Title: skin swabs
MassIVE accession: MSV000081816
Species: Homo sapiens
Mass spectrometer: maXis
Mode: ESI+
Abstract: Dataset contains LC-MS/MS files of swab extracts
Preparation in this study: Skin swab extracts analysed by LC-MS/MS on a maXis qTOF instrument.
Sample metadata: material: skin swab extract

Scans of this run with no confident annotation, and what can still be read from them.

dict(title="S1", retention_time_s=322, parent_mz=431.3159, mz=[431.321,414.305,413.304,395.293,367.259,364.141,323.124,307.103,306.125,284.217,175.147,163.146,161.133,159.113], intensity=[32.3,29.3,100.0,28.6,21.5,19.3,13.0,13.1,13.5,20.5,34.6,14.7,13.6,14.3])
Tentative composition C27H43O4+.

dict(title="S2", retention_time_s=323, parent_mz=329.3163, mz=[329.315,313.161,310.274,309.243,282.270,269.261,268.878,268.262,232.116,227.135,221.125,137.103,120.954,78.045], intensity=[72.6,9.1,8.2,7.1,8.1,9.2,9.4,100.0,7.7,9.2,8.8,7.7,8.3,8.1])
Ion C19H41N2O2+, likely [M+H]+ of C19H40N2O2; structure open. This scan alone may not settle the call. Estimated probability 0.89.
Assigned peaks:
- m/z 329.315 C19H41N2O2+ precursor
- m/z 269.261 C16H33N2O+ (C3H8O lost)
- m/z 268.262 C17H34NO+ (C2H7NO lost)
Structure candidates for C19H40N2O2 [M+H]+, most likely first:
- N,N-dimethyl-3-(tetradecanoylamino)propan-1-amine oxide, CCCCCCCCCCCCCC(=O)NCCC[N+](C)(C)[O-] 42%
- not listed 58%

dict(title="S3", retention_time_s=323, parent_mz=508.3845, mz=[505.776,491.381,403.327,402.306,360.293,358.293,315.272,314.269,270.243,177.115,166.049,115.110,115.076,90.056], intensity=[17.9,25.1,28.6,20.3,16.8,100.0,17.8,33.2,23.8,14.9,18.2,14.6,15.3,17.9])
By mass alone: 90.056 C3H8NO2+. Ranked ion formulas (unconfirmed): C26H54NO8+ (score 0.32, explains 78%).

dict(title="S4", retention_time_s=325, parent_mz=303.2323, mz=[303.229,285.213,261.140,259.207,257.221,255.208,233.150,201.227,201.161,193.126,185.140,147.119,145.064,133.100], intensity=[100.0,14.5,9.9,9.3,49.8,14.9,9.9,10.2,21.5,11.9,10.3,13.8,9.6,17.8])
Composition C20H31O2+; not identified further.

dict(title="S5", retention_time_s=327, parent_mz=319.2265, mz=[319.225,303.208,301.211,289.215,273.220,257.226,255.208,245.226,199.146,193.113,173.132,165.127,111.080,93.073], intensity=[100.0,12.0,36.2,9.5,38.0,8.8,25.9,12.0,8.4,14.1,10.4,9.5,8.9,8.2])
Composition C20H31O3+; not identified further.

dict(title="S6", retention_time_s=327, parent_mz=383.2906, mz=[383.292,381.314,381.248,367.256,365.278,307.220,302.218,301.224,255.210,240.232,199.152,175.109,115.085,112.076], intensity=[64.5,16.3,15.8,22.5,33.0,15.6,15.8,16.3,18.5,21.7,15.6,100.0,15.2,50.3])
Ion C21H39N2O4+, likely [M+H]+ of C21H38N2O4; structure open. This scan alone may not settle the call. Estimated probability 0.74.
Assigned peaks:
- m/z 383.292 C21H39N2O4+ precursor
- m/z 367.256 C20H35N2O4+ (CH4 lost)
- m/z 365.278 C21H37N2O3+ (H2O lost)
- m/z 255.210 C19H27+
- m/z 240.232 C15H30NO+
- m/z 175.109 C7H15N2O3+
- m/z 115.085 C5H11N2O+
- m/z 112.076 C6H10NO+

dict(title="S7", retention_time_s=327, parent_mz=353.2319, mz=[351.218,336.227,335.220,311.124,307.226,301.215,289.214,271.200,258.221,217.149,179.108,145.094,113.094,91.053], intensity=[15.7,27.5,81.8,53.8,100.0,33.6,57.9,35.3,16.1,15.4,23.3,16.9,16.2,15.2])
Ion C20H33O5+, likely [M+H]+ of C20H32O5; structure open.

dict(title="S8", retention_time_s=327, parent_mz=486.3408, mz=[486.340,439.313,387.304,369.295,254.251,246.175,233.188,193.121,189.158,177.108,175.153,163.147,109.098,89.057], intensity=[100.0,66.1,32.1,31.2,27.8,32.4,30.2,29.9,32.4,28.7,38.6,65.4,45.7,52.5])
Composition C24H49NNaO7+; not identified further. Another ion of the same compound would help confirm this.

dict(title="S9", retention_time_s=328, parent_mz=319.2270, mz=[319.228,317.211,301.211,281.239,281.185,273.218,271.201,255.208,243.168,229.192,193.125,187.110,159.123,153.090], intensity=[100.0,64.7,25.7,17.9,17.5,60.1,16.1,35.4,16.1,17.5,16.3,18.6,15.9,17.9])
Ion C20H31O3+, likely [M+H]+ of C20H30O3; structure open. Some main peaks are unassigned, so the spectrum may be mixed.

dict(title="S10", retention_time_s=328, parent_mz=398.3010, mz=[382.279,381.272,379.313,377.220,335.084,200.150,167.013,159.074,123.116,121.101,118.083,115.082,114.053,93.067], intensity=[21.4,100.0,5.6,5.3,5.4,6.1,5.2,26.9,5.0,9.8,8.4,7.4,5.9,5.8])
Tentative composition C21H40N3O4+. Estimated probability 0.83.
Assigned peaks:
- m/z 381.272 C21H37N2O4+ (NH3 lost)
- m/z 123.116 C9H15+
- m/z 121.101 C9H13+
- m/z 114.053 C5H8NO2+
- m/z 93.067 C2H9N2O2+

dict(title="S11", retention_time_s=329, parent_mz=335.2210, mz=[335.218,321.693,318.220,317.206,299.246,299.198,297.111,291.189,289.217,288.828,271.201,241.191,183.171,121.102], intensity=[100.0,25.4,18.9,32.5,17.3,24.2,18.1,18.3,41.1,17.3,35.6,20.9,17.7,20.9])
Ion C20H31O4+, likely [M+H]+ of C20H30O4; structure open. Some main peaks are unassigned, so the spectrum may be mixed.

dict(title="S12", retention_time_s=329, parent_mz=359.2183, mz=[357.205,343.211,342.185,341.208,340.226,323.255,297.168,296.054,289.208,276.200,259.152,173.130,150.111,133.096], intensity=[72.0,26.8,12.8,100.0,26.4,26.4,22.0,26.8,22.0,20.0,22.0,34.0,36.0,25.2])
Neutral losses: H2O to 341.208. By mass alone: 150.111 C6H16NO3+.

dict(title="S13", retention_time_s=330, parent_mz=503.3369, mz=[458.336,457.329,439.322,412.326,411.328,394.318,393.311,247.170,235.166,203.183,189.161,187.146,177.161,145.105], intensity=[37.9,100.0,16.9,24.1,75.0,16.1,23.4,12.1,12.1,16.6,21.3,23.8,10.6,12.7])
Ion C30H47O6+, likely [M+H]+ of C30H46O6; structure open. Estimated probability 0.84.
Assigned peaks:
- m/z 457.329 C29H45O4+ (CH2O2 lost)
- m/z 439.322 C29H43O3+ (CH2O2 + H2O lost)
- m/z 411.328 C28H43O2+ (C2H4O4 lost)
- m/z 393.311 C28H41O+
- m/z 247.170 C16H23O2+
- m/z 235.166 C15H23O2+
- m/z 187.146 C14H19+
Structure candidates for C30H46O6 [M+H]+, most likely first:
- CC1(C)CCC2(C(=O)O)CCC3(C)C(=CCC4C(C)(CC(=O)O)C(C(C)(C)C(=O)O)CCC43C)C2C1 14%
- Medicagenic acid, CC1(C)CCC2(C(=O)O)CCC3(C)C(=CCC4C5(C)CC(O)C(O)C(C)(C(=O)O)C5CCC43C)C2C1 8%
- C=C(C)C1CCC2(C(=O)O)CCC3(C)C(CCC4C(C)(CC(=O)O)C(C(C)(C)C(=O)O)CCC43C)C12 4%
- not listed 74%

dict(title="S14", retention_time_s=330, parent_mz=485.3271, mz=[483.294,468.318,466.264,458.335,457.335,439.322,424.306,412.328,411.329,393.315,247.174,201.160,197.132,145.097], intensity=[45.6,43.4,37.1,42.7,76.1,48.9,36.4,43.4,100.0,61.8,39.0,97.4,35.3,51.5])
Tentative composition C30H45O5+. Some main peaks are unassigned, so the spectrum may be mixed.

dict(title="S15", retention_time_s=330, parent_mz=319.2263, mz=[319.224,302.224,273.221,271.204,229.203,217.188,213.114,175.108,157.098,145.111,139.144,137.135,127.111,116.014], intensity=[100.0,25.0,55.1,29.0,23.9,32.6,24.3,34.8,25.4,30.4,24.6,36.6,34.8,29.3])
Composition C20H31O3+; not identified further. Some main peaks are unassigned, so the spectrum may be mixed.

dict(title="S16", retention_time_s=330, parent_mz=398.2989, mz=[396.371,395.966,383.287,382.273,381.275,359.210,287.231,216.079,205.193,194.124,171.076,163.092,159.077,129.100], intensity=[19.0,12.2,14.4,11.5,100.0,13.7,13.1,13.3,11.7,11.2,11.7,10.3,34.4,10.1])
Tentative composition C21H40N3O4+. This scan alone may not settle the call. Estimated probability 0.79.
Assigned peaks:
- m/z 382.273 C20H36N3O4+ (CH4 lost)
- m/z 381.275 C21H37N2O4+ (NH3 lost)
- m/z 287.231 C15H31N2O3+
- m/z 205.193 C15H25+
- m/z 171.076 C7H11N2O3+
- m/z 159.077 C6H11N2O3+

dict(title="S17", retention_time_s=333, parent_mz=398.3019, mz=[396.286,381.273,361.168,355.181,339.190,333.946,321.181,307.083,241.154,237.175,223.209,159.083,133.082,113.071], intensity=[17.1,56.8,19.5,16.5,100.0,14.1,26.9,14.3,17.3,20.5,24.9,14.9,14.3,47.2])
Tentative composition C21H40N3O4+. This scan alone may not settle the call. Some main peaks are unassigned, so the spectrum may be mixed.

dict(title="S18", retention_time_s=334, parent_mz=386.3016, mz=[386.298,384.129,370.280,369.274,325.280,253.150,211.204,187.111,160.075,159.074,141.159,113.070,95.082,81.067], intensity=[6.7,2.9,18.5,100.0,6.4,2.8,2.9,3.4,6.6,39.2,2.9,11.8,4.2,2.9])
[M+H]+ of C20H39N3O4; a weak lead is Citrulline-C14:0, CCCCCCCCCCCCCC(=O)NC(CCCNC(N)=O)C(=O)O or something close to it. This structure is predicted, not taken from a compound database. Estimated probability 0.53.
Assigned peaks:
- m/z 386.298 C20H40N3O4+ precursor
- m/z 369.274 C20H37N2O4+ (NH3 lost)
- m/z 159.074 C6H11N2O3+
- m/z 113.070 C5H9N2O+
Structure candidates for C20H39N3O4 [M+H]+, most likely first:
- Citrulline-C14:0, CCCCCCCCCCCCCC(=O)NC(CCCNC(N)=O)C(=O)O (in silico) 53%
- not listed 47%

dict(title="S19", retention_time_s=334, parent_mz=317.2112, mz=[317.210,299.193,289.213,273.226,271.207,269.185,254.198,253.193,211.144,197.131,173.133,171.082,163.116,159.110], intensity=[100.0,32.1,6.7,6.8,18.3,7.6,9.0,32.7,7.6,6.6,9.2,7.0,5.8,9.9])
Ion C20H29O3+, likely [M+H]+ of C20H28O3; structure open.

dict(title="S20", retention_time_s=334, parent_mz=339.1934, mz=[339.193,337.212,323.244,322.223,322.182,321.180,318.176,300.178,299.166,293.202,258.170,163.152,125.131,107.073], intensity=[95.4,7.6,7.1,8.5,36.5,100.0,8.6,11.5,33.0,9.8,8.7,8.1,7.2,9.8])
Ion C20H28NaO3+, likely [M+Na]+ of C20H28O3; structure open. This scan alone may not settle the call. Estimated probability 0.82.
Assigned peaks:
- m/z 339.193 C20H28NaO3+ precursor
- m/z 321.180 C20H26NaO2+ (H2O lost)
- m/z 125.131 C9H17+
Structure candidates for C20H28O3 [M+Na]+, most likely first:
- CC(C)(O)c1ccc2c(c1)CCC1C(C)(C(=O)O)CCCC21C 16%
- CC(C)c1ccc2c(c1)C(O)CC1C(C)(C(=O)O)CCCC21C 8%
- not listed 76%

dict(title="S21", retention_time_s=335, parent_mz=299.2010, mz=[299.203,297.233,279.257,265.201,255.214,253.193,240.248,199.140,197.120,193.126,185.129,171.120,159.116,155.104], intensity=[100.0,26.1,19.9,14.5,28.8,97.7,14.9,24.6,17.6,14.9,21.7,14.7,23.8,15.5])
Tentative composition C20H27O2+.

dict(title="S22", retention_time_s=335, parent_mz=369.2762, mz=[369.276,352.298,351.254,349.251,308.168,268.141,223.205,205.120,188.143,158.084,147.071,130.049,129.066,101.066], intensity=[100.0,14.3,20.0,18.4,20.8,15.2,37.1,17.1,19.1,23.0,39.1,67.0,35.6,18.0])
Ion C20H37N2O4+, likely [M+H]+ of C20H36N2O4; structure open. Likely class: Carboxylic acids and derivatives. Estimated probability 0.84.
Assigned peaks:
- m/z 369.276 C20H37N2O4+ precursor
- m/z 223.205 C15H27O+
- m/z 205.120 C8H17N2O4+
- m/z 188.143 C13H18N+
- m/z 130.049 C5H8NO3+
- m/z 129.066 C5H9N2O2+

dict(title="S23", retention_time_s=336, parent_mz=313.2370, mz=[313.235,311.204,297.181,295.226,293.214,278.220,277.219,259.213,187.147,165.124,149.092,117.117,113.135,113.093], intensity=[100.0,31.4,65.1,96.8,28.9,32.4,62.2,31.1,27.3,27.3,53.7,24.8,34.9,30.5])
Tentative composition C18H33O4+. Some main peaks are unassigned, so the spectrum may be mixed.

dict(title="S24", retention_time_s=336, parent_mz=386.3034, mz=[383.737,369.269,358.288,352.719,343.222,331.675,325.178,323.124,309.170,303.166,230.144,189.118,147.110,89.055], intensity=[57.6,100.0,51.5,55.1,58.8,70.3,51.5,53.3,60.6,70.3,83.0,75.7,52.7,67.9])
Composition C20H40N3O4+; not identified further. This scan alone may not settle the call. Some main peaks are unassigned, so the spectrum may be mixed.

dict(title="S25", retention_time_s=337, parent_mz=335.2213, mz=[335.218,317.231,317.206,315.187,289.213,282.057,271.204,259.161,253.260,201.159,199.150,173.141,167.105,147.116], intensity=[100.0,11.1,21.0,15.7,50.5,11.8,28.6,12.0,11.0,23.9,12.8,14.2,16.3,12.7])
Ion C20H31O4+, likely [M+H]+ of C20H30O4; structure open.

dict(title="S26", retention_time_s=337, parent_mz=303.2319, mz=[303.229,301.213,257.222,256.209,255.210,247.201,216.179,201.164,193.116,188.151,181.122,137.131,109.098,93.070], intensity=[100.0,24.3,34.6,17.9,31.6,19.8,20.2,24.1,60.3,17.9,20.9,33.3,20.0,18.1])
Tentative composition C20H31O2+.

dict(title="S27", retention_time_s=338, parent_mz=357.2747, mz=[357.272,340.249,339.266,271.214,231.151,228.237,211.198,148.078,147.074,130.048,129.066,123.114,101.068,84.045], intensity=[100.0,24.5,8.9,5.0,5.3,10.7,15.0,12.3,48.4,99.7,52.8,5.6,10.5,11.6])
Neutral losses: NH3 to 340.249. By mass alone: 84.045 C4H6NO+.

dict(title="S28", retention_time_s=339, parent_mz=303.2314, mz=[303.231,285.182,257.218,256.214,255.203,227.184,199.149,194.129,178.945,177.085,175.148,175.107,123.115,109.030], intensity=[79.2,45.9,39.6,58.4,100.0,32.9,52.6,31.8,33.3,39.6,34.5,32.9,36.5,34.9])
Tentative composition C20H31O2+. Some main peaks are unassigned, so the spectrum may be mixed.

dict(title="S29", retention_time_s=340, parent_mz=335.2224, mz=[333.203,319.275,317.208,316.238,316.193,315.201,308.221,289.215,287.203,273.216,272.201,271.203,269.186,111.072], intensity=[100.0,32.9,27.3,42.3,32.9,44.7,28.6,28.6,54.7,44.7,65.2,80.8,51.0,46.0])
Neutral losses: CH2O2 to 289.215. Ranked ion formulas (unconfirmed): C20H31O4+ (score 0.74, explains 39%). Top candidate: [M+H]+ of C20H30O4. If C20H31O4+: fragments: 317.208 C20H29O3+, 289.215 C19H29O2+, 287.203 C19H27O2+, 271.203 C19H27O+.
